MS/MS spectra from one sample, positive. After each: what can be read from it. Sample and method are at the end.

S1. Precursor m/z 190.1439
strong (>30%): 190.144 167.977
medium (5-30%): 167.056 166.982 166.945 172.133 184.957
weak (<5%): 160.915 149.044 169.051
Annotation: Best ion formula, uncertain: C9H20NO3+. This scan alone may not settle the call. RT = 0.6 min

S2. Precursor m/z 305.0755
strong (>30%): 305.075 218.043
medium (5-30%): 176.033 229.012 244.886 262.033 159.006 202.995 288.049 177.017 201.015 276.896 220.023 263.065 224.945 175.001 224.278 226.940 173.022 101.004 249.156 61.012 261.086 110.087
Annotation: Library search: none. No formula scored well. Mass differences fit NH3 to 288.049, C2H2O to 263.065, CO2 to 261.086, C5H7NO3 to 176.033. RT = 0.7 min

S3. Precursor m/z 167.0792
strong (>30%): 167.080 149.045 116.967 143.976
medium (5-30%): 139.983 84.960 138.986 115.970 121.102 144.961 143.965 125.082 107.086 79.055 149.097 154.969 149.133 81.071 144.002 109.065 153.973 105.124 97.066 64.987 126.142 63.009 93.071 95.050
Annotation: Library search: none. No formula scored well. Fragments with one fitting formula: 125.082 C5H9N4+. RT = 0.6 min

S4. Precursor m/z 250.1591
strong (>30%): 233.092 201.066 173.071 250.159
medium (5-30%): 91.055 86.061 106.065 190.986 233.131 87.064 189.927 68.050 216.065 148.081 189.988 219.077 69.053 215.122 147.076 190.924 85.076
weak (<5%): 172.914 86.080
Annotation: Composition C9H21N4O4+; not identified further. The selected precursor is its M+1 isotope peak. RT = 0.7 min

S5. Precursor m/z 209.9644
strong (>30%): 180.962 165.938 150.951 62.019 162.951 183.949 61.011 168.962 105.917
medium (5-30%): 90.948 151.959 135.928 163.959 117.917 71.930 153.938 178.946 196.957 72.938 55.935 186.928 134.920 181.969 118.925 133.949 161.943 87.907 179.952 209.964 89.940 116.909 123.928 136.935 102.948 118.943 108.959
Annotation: Reads as inorganic or metal-containing ion. Confidence 0.80. RT = 0.7 min

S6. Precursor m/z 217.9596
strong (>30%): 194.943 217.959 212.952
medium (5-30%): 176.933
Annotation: Reads as inorganic or metal-containing ion. Confidence 0.80. RT = 0.6 min

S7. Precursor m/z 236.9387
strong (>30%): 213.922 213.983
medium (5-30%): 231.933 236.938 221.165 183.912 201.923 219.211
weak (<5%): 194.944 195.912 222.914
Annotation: Reads as inorganic or metal-containing ion. Confidence 0.80. RT = 0.6 min

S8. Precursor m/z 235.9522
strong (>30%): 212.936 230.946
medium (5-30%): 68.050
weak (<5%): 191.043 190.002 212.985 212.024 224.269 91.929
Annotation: Reads as inorganic or metal-containing ion. Confidence 0.65. RT = 0.5 min

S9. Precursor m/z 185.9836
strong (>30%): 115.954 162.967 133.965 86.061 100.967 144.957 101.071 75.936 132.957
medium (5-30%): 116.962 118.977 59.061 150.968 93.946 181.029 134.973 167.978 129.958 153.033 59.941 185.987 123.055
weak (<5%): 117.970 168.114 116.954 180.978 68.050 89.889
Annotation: Reads as inorganic or metal-containing ion. Confidence 0.80. RT = 0.5 min

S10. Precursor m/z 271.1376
strong (>30%): 271.137 [C9H20N4NaO4+ precursor]
medium (5-30%): 254.111 [C9H17N3NaO4+ (NH3 lost)] 169.058 [C5H10N2NaO3+]
weak (<5%): 184.106 [C6H15N3NaO2+ (C3H5NO2 lost)] 167.079 [C6H12N2NaO2+] 236.101 127.048 [C3H8N2NaO2+] 125.069 [C4H10N2NaO+] 253.127 [C9H18N4NaO3+ (H2O lost)] 150.053 [C6H9NNaO2+] 82.027 [C2H5NNaO+] 247.884 183.138
Annotation: Likely Negamycin, CN(CC(=O)O)NC(=O)CC(N)CC(O)CN (C9H20N4O4, [M+Na]+). Confidence 0.75. RT = 0.6 min.
Ranked candidates for C9H20N4O4 [M+Na]+: Negamycin, CN(CC(=O)O)NC(=O)CC(N)CC(O)CN, p=75%; none of these, p=25%

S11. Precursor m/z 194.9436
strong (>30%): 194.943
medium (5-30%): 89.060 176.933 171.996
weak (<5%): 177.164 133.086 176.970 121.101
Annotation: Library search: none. No formula scored well. Mass differences fit H2O to 176.933. RT = 0.6 min

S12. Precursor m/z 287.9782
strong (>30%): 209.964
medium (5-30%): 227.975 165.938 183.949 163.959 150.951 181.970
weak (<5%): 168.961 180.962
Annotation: Reads as inorganic or metal-containing ion. Confidence 0.80. RT = 0.7 min

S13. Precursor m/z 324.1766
strong (>30%): 163.108 [C6H15N2O3+] 162.076 [C6H12NO4+]
medium (5-30%): 205.119 [C8H17N2O4+] 74.097 [C4H12N+] 144.065 [C6H10NO3+] 324.177 [C12H26N3O7+ precursor]
Annotation: Ion C12H26N3O7+, likely [M+H]+ of C12H25N3O7; structure open. Confidence 0.99. RT = 0.6 min.
Ranked candidates for C12H25N3O7 [M+H]+: 4-O-(6-Amino-6-deoxy-glucopyranosyl)-2-deoxy-streptamine, NCC1OC(OC2C(N)CC(N)C(O)C2O)C(O)C(O)C1O, p=30%; Paromamine, NC1CC(N)C(OC2OC(CO)C(O)C(O)C2N)C(O)C1O, p=23%; Tobramycin, fragment AB or degraded, NC1CC(N)C(OC2OC(CO)C(O)C(N)C2O)C(O)C1O, p=5%; none of these, p=42%

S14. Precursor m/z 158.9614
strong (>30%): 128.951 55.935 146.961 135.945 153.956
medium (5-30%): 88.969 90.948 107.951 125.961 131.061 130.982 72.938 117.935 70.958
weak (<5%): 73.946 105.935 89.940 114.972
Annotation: Reads as inorganic or metal-containing ion. Confidence 0.80. RT = 0.6 min

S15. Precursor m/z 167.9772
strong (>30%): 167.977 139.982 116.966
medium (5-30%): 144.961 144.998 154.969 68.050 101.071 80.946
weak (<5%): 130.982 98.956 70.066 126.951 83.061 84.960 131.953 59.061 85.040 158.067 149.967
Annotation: Reads as inorganic or metal-containing ion. Confidence 0.80. RT = 0.5 min

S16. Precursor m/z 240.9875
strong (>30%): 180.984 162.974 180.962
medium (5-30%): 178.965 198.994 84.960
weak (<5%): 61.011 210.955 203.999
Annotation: Reads as inorganic or metal-containing ion. Confidence 0.80. RT = 0.7 min

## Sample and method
Instrument: Q Exactive HF
Preparation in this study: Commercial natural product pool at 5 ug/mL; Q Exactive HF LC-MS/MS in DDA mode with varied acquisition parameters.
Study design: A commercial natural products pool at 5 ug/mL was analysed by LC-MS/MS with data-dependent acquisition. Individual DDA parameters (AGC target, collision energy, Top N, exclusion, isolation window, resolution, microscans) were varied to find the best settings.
Material: commercial natural products pool
Method: DDA, NCE 20
Dose: 5 ug/mL
Study: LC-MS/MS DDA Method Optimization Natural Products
Keywords: Natural compounds, Parameters, DDA
